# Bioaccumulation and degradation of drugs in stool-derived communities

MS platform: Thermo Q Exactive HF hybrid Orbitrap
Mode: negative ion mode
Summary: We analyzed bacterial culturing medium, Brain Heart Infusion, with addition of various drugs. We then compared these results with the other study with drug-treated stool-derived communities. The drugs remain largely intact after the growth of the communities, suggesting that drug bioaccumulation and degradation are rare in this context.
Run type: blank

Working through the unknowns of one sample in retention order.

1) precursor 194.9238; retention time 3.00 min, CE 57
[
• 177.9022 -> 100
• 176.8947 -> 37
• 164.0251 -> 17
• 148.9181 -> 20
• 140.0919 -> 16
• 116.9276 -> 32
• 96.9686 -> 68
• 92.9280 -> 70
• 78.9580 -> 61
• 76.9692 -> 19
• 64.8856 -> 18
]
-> Reads as inorganic or metal-containing ion. The spectrum may be mixed.

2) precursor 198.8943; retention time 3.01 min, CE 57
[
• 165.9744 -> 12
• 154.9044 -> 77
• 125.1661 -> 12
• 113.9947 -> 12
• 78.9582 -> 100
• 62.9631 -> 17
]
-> Reads as inorganic or metal-containing ion.

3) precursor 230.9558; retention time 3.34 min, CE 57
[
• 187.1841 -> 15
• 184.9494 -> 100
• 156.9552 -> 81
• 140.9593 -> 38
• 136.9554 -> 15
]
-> Reads as inorganic or metal-containing ion. This scan alone may not settle the call.
